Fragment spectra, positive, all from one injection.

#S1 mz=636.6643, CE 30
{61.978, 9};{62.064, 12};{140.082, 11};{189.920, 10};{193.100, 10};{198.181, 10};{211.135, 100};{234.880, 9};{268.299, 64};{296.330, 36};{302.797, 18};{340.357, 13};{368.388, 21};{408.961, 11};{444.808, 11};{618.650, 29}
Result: Ion formula probably C42H86NO2+. RT 1113 s.

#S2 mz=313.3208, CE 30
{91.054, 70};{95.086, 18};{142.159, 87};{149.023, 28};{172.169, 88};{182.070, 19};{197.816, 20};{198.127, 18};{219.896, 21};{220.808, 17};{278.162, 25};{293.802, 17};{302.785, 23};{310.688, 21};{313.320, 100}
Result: No confident match or formula. RT 1114 s.

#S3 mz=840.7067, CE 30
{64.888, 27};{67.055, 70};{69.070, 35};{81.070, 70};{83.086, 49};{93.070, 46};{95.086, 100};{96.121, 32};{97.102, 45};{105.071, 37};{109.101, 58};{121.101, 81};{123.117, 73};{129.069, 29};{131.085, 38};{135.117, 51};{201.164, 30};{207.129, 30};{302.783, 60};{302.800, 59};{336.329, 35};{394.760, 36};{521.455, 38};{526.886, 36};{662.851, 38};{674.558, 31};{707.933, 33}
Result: Ion formula probably C53H94NO6+. RT 1113 s.
Peaks: 201.164 C15H21+ | 135.117 C10H15+ | 131.085 C10H11+ | 129.069 C10H9+ | 123.117 C9H15+ | 121.101 C9H13+ | 109.101 C8H13+ | 105.071 C8H9+ | 97.102 C7H13+ | 95.086 C7H11+ | 93.070 C7H9+ | 83.086 C6H11+ | 81.070 C6H9+ | 69.070 C5H9+ | 67.055 C5H7+

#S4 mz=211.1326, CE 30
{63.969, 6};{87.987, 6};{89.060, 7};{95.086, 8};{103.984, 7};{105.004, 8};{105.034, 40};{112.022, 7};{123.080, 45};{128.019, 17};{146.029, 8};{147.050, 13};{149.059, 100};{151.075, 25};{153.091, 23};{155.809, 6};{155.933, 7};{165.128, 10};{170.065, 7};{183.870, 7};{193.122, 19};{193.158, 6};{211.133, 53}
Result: Likely formula C12H18O3 ([M+H]+, ion C12H19O3+). (p = 0.86). RT 1114 s.
Peaks: 211.133 precursor | 193.122 C12H17O2+ loss of H2O | 165.128 C11H17O+ loss of CH2O2 | 153.091 C9H13O2+ loss of C3H6O | 151.075 C9H11O2+ loss of C3H8O | 149.059 C9H9O2+ loss of C3H10O | 123.080 C8H11O+ loss of C4H8O2 | 105.034 C7H5O+ | 95.086 C7H11+

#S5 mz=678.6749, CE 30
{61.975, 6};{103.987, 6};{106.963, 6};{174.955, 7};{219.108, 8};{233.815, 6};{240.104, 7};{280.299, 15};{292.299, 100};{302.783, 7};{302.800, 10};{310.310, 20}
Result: Ion formula C44H88NO3+; adduct and structure open. RT 1119 s.

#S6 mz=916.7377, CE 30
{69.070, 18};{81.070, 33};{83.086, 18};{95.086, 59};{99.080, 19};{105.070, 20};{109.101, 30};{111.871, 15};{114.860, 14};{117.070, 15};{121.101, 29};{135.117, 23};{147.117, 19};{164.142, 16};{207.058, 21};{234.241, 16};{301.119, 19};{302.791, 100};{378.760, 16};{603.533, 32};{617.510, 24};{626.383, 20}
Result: Ion formula C59H98NO6+; adduct and structure open. The spectrum may be mixed. RT 1118 s.

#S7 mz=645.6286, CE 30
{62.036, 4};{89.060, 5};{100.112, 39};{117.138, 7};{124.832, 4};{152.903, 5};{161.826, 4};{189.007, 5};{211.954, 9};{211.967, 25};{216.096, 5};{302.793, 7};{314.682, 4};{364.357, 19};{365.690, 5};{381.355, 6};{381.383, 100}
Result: Unknown. RT 1120 s.

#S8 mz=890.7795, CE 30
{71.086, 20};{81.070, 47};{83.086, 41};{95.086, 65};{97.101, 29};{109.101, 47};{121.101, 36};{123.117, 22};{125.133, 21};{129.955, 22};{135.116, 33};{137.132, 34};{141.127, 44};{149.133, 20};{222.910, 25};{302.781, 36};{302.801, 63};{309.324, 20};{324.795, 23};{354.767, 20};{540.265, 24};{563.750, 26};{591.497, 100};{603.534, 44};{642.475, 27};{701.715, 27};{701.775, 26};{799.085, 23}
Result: Ion formula probably C55H104NO7+. RT 1117 s.

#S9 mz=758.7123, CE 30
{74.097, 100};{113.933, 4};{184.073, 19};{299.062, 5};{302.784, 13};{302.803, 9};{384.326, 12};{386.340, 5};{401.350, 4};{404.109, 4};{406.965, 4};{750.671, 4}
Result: Tentative formulas, best first: C48H92N3O3+ 0.58. If right, neutral C48H91N3O3, [M+H]+. If C48H92N3O3+: assigned ions: 386.340 C21H44N3O3+, 384.326 C26H42NO+, 184.073 C7H10N3O3+, 74.097 C4H12N+. RT 1112 s.

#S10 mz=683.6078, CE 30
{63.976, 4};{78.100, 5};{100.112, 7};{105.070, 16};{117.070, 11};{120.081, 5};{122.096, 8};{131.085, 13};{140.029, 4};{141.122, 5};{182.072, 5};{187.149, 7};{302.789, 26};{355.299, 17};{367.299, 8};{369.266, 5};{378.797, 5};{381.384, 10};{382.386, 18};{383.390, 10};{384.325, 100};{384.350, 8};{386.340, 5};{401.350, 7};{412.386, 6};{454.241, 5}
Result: Unknown. RT 1111 s.

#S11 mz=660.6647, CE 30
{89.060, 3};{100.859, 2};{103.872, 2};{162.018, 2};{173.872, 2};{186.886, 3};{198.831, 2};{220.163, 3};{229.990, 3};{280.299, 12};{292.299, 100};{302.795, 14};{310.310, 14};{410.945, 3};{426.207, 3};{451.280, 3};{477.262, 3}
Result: Ion formula probably C44H86NO2+. Another ion of the same compound would help confirm this. RT 1119 s.

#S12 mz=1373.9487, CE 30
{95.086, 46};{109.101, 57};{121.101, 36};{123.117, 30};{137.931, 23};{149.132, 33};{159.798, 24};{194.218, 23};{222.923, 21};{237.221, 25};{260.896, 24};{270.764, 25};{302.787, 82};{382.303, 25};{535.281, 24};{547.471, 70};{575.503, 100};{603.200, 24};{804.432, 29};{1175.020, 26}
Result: No annotation. RT 1116 s.

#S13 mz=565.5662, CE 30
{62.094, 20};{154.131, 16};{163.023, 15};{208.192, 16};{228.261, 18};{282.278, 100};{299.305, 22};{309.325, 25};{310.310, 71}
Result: Ion formula probably C36H73N2O2+. The call may need more than this one scan. RT 1119 s.

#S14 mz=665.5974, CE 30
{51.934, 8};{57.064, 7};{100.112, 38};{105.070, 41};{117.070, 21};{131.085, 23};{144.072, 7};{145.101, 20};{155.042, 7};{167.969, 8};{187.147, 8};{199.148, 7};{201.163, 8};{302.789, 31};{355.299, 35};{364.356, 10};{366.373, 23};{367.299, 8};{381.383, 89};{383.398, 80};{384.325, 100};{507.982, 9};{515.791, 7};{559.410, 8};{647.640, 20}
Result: Unassigned. RT 1111 s.

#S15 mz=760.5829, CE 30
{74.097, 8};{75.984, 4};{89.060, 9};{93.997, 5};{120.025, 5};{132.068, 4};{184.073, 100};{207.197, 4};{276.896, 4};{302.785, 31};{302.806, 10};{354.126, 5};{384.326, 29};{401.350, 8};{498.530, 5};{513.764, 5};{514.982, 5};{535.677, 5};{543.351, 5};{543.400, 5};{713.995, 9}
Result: Probably PC 34:1, C42H82NO8P, as [M+H]+. (p = 0.79) The spectrum may be mixed. RT 1113 s.
Peaks: 384.326 C26H42NO+ | 184.073 C5H15NO4P+ | 74.097 C4H12N+

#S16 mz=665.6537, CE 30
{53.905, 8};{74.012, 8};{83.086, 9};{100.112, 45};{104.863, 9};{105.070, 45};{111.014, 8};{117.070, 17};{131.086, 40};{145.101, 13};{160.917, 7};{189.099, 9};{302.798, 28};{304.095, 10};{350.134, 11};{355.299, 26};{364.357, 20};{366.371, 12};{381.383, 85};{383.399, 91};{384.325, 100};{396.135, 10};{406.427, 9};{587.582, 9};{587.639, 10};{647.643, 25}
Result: Ion formula probably C42H85N2O3+. The spectrum may be mixed. RT 1114 s.

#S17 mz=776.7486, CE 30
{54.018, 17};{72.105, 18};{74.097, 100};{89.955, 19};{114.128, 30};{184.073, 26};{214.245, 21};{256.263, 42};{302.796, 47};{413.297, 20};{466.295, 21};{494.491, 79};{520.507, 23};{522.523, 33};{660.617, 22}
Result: Unassigned. RT 1111 s.

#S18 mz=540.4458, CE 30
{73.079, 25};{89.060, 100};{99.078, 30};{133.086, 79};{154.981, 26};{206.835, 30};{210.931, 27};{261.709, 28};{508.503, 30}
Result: Ion formula probably C28H62NO8+. RT 1115 s.

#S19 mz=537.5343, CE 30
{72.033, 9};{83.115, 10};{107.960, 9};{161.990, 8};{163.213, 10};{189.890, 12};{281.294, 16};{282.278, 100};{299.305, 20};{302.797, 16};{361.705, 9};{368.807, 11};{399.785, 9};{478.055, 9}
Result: Ion formula probably C34H69N2O2+. This scan alone may not settle the call. RT 1113 s.

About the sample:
MS platform: Thermo Q Exactive HF-X Orbitrap
Study design: Hep3B liver cells expressing wild type or I148M mutant PNPLA3 were grown with or without oleic acid to study effects on the cellular lipidome. The design crosses genotype with oleic acid supplementation, with three biological replicates and technical injections each.
Sample: method: data-dependent MS2, positive mode; run type: pooled QC; chromatography: Reversed phase; Thermo Accucore C30 (150 x 2.1mm,2.6um); material: Hep3B Cells
Dataset: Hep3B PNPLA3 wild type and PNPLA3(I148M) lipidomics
